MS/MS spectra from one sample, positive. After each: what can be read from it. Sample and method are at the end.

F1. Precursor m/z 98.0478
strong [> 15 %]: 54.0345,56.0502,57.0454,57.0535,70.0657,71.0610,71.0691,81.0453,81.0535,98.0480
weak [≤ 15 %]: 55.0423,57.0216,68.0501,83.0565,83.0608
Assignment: Small ions: 81.0453 C4H5N2+, 68.0501 C4H6N+, 57.0454 C2H5N2+, 56.0502 C3H6N+, 54.0345 C3H4N+. Retention time: 1230 s.

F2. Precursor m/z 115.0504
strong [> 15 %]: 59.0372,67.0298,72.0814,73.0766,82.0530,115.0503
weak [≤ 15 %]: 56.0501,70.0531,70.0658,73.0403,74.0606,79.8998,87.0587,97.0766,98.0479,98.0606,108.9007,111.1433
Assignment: Best ion formula, uncertain: C4H7N2O2+. Retention time: 1231 s.
Peak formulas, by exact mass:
115.0503 = C4H7N2O2+ precursor
73.0403 = C2H5N2O+ loss of C2H2O
67.0298 = C3H3N2+ loss of CH4O2
56.0501 = C3H6N+ loss of CHNO2

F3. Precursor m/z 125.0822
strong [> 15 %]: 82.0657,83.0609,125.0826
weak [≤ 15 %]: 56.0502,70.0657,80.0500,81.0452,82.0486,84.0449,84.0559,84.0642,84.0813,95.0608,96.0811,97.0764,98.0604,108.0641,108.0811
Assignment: Formula candidates: C5H9N4+ (score 0.41, explains 58%). Small ions: 108.0811 C7H10N+, 97.0764 C5H9N2+, 84.0813 C5H10N+, 84.0559 C3H6N3+, 84.0449 C4H6NO+, 83.0609 C4H7N2+, 82.0657 C5H8N+, 56.0502 C3H6N+. Retention time: 1232 s.

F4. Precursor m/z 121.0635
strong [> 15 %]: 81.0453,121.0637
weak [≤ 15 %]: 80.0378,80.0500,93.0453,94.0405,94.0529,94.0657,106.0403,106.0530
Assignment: Small ions: 81.0453 C4H5N2+, 80.0500 C5H6N+. Retention time: 1232 s.

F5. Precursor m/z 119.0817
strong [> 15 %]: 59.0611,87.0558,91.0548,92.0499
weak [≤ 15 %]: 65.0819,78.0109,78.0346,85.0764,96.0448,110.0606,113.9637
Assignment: Best ion formula, uncertain: C4H11N2O2+. Retention time: 1232 s.
Peak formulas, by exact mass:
87.0558 = C3H7N2O+ loss of CH4O
59.0611 = C2H7N2+ loss of C2H4O2

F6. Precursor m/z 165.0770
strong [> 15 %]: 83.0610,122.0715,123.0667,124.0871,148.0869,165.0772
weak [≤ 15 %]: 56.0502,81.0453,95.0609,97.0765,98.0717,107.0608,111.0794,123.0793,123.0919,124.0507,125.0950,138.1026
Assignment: Ion C7H9N4O+, likely [M+H]+ of C7H8N4O; structure open. Retention time: 1232 s.
Peak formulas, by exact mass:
165.0772 = C7H9N4O+ precursor
124.0507 = C5H6N3O+ loss of C2H3N
123.0667 = C5H7N4+ loss of C2H2O
122.0715 = C6H8N3+ loss of HNCO
107.0608 = C6H7N2+ loss of CH2N2O
98.0717 = C4H8N3+ loss of C3HNO
97.0765 = C5H9N2+ loss of C2N2O
95.0609 = C5H7N2+ loss of C2H2N2O
83.0610 = C4H7N2+ loss of C3H2N2O
81.0453 = C4H5N2+ loss of C3H4N2O
56.0502 = C3H6N+ loss of C4H3N3O

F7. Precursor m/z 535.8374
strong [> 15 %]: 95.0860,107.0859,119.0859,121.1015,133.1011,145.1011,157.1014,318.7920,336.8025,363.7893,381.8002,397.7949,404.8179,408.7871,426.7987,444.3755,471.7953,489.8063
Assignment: Likely inorganic or metal-containing ion. Retention time: 1232 s.

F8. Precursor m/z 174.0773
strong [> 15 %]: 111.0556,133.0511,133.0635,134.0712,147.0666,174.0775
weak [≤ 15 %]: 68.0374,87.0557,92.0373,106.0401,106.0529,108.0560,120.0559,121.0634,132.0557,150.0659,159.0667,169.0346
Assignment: Ion formula C8H8N5+; adduct and structure open. This scan alone may not settle the call. Retention time: 1233 s.
Peak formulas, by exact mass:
174.0775 = C8H8N5+ precursor
147.0666 = C7H7N4+ loss of HCN
134.0712 = C7H8N3+ loss of CN2
133.0635 = C7H7N3+•
133.0511 = C6H5N4+ loss of C2H3N
132.0557 = C7H6N3+ loss of CH2N2
120.0559 = C6H6N3+ loss of C2H2N2
108.0560 = C5H6N3+ loss of C3H2N2
106.0401 = C5H4N3+ loss of C3H4N2
92.0373 = C5H4N2+•

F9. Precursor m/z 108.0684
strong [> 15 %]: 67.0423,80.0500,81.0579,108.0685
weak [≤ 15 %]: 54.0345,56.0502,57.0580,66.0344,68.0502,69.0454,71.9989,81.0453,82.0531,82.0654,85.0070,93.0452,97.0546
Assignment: Losses from the precursor: HCN to 81.0579. Small ions: 93.0452 C5H5N2+, 81.0453 C4H5N2+, 80.0500 C5H6N+, 68.0502 C4H6N+, 66.0344 C4H4N+, 54.0345 C3H4N+. Retention time: 1234 s.

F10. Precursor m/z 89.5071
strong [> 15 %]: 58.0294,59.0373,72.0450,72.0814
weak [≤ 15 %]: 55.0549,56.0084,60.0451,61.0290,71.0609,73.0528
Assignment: Not annotated. Retention time: 1235 s.

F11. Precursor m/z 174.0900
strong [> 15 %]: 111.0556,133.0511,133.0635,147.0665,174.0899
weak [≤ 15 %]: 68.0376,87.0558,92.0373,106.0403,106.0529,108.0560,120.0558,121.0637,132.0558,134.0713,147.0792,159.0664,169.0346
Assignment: Small ions: 134.0713 C7H8N3+, 133.0511 C6H5N4+, 132.0558 C7H6N3+, 120.0558 C6H6N3+. Retention time: 1236 s.

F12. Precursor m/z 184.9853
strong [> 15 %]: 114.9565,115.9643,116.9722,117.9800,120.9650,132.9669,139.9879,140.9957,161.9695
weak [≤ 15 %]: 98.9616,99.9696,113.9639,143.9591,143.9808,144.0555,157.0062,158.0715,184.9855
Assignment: Likely inorganic or metal-containing ion. Retention time: 1236 s.

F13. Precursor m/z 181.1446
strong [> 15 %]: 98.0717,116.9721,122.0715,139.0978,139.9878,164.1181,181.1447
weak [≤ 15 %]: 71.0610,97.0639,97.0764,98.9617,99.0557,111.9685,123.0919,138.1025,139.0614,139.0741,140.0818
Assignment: Ion formula C9H17N4+; adduct and structure open. Another ion of the same compound would help confirm this. Some main peaks are unassigned, so the spectrum may be mixed. Retention time: 1236 s.

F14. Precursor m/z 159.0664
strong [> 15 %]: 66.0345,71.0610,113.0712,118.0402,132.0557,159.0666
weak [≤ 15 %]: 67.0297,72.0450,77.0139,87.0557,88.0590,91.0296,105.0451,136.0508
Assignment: Ion formula C8H7N4+; adduct and structure open. Retention time: 1236 s.

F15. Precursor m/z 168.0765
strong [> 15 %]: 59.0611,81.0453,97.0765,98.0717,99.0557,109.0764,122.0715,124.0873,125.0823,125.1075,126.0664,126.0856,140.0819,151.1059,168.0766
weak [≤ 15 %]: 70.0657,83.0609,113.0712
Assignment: Ion C7H10N3O2+, likely [M+H]+ of C7H9N3O2; structure open. Retention time: 1236 s.
Chance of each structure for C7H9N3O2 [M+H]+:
2-(4-amino-2-methylpyrimidin-5-yl)acetic acid, Cc1ncc(CC(=O)O)c(N)n1 (0.17)
Spinacine, O=C(O)C1Cc2[nH]cnc2CN1 (0.05)
other (0.78)
Peak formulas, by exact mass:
168.0766 = C7H10N3O2+ precursor
140.0819 = C6H10N3O+ loss of CO
126.0664 = C5H8N3O+ loss of C2H2O
124.0873 = C6H10N3+ loss of CO2
122.0715 = C6H8N3+ loss of CH2O2
113.0712 = C5H9N2O+ loss of C2HNO
109.0764 = C6H9N2+ loss of CHNO2
99.0557 = C4H7N2O+ loss of C3H3NO
98.0717 = C4H8N3+ loss of C3H2O2
97.0765 = C5H9N2+ loss of C2HNO2
83.0609 = C4H7N2+ loss of C3H3NO2
81.0453 = C4H5N2+ loss of C3H5NO2
70.0657 = C4H8N+ loss of C3H2N2O2
59.0611 = C2H7N2+ loss of C5H3NO2

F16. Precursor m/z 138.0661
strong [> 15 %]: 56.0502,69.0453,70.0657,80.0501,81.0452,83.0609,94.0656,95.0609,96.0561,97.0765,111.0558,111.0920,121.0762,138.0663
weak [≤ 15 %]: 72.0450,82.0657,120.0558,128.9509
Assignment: Ion formula C6H8N3O+; adduct and structure open. Retention time: 1237 s.
Peak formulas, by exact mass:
138.0663 = C6H8N3O+ precursor
120.0558 = C6H6N3+ loss of H2O
111.0558 = C5H7N2O+ loss of HCN
96.0561 = C4H6N3+ loss of C2H2O
95.0609 = C5H7N2+ loss of HNCO
83.0609 = C4H7N2+ loss of C2HNO
82.0657 = C5H8N+ loss of CN2O
81.0452 = C4H5N2+ loss of C2H3NO
80.0501 = C5H6N+ loss of CH2N2O
72.0450 = C3H6NO+ loss of C3H2N2
70.0657 = C4H8N+ loss of C2N2O
69.0453 = C3H5N2+ loss of C3H3NO
56.0502 = C3H6N+ loss of C3H2N2O

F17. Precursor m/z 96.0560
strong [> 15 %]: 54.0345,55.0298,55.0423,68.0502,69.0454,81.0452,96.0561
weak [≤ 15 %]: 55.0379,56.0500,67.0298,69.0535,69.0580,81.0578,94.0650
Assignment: Best ion formula, uncertain: C4H6N3+. Retention time: 1237 s.
Chance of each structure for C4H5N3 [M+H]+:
2-aminopyrimidine, Nc1ncccn1 (0.14)
other (0.86)
Peak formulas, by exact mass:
96.0561 = C4H6N3+ precursor
69.0454 = C3H5N2+ loss of HCN
67.0298 = C3H3N2+ loss of CH3N
56.0500 = C3H6N+ loss of CN2
55.0298 = C2H3N2+ loss of C2H3N
54.0345 = C3H4N+ loss of CH2N2

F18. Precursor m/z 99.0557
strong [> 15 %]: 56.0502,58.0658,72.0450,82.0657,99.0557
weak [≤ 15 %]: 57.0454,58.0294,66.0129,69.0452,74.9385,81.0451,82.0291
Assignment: Ion C4H7N2O+, likely [M+H]+ of C4H6N2O; structure open. Retention time: 1238 s.
Peak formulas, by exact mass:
99.0557 = C4H7N2O+ precursor
81.0451 = C4H5N2+ loss of H2O
72.0450 = C3H6NO+ loss of HCN
58.0294 = C2H4NO+ loss of C2H3N
57.0454 = C2H5N2+ loss of C2H2O
56.0502 = C3H6N+ loss of HNCO

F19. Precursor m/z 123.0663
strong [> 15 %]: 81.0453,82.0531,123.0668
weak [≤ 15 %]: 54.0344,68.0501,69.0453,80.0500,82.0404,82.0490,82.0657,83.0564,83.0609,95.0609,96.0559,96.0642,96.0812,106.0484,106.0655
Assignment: Formula candidates: C5H7N4+ (score 0.74, explains 66%). If right, neutral C5H6N4, [M+H]+. Under C5H7N4+: main product ions: 96.0559 C4H6N3+, 83.0609 C4H7N2+, 82.0404 C3H4N3+, 81.0453 C4H5N2+, 69.0453 C3H5N2+, 68.0501 C4H6N+, 54.0344 C3H4N+. Losses from the precursor: HCN to 96.0559. Retention time: 1238 s.

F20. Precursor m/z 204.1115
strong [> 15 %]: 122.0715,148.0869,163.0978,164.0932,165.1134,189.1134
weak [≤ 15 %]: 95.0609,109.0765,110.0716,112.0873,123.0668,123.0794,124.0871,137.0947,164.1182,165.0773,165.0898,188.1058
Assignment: Small ions: 164.1182 C9H14N3+, 148.0869 C8H10N3+, 124.0871 C6H10N3+, 122.0715 C6H8N3+, 112.0873 C5H10N3+, 110.0716 C5H8N3+, 109.0765 C6H9N2+, 95.0609 C5H7N2+. Retention time: 1239 s.

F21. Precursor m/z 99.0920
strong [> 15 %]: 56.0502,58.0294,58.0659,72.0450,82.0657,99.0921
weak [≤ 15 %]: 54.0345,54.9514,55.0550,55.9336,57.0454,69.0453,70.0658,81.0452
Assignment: Ion formula C5H11N2+; adduct and structure open. Retention time: 1239 s.
Peak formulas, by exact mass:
99.0921 = C5H11N2+ precursor
82.0657 = C5H8N+ loss of NH3
58.0659 = C3H8N+ loss of C2H3N
57.0454 = C2H5N2+ loss of C3H6
56.0502 = C3H6N+ loss of C2H5N

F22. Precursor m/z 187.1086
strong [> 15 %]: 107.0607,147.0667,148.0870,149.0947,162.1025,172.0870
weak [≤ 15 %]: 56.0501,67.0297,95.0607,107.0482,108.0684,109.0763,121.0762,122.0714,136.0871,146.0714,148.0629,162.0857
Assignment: Small ions: 172.0870 C10H10N3+, 148.0870 C8H10N3+, 146.0714 C8H8N3+, 136.0871 C7H10N3+, 122.0714 C6H8N3+, 121.0762 C7H9N2+, 109.0763 C6H9N2+, 95.0607 C5H7N2+, 67.0297 C3H3N2+, 56.0501 C3H6N+. Retention time: 1241 s.

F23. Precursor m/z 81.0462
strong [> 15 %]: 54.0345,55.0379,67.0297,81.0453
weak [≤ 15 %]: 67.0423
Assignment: Ion C4H5N2+, likely [M+H]+ of C4H4N2; structure open. Some main peaks are unassigned, so the spectrum may be mixed. Retention time: 1241 s.

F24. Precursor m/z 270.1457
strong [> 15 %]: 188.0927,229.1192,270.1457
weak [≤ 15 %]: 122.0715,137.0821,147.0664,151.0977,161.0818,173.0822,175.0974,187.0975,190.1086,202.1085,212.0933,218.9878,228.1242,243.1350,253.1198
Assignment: Formula candidates: C12H20N3O4+ (score 0.53, explains 68%). If right, neutral C12H19N3O4, [M+H]+. Under C12H20N3O4+: fragments: 253.1198 C12H17N2O4+, 243.1350 C11H19N2O4+, 229.1192 C10H17N2O4+, 228.1242 C11H18NO4+, 212.0933 C10H14NO4+, 202.1085 C9H16NO4+, 190.1086 C8H16NO4+, 188.0927 C8H14NO4+, 187.0975 C9H15O4+, 175.0974 C8H15O4+, 173.0822 C8H13O4+, 161.0818 C7H13O4+, 151.0977 C6H15O4+, 147.0664 C6H11O4+, 137.0821 C5H13O4+, 122.0715 C6H8N3+. Losses from the precursor: NH3 to 253.1198, HCN to 243.1350. Retention time: 1241 s.

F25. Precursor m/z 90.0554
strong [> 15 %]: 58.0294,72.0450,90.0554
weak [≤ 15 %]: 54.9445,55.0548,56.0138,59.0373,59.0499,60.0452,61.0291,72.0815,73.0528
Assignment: Ion C3H8NO2+, likely [M+H]+ of C3H7NO2; structure open. Retention time: 1243 s.
Chance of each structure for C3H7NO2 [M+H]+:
Alanine, CC(N)C(=O)O (0.22)
methoxyacetamide, COCC(N)=O (0.03)
2-aminocyclopropane-1,1-diol, NC1CC1(O)O (0.03)
other (0.72)
Peak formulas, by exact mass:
90.0554 = C3H8NO2+ precursor
72.0450 = C3H6NO+ loss of H2O
61.0291 = C2H5O2+ loss of CH3N
58.0294 = C2H4NO+ loss of CH4O

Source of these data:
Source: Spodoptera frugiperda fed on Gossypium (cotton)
Acquired on: Q Exactive
Preparation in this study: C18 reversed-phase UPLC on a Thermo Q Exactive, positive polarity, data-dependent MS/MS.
Material: larval faeces
Method: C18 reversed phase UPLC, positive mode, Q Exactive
Data set: Massive Cotton pos gutcontent faeces
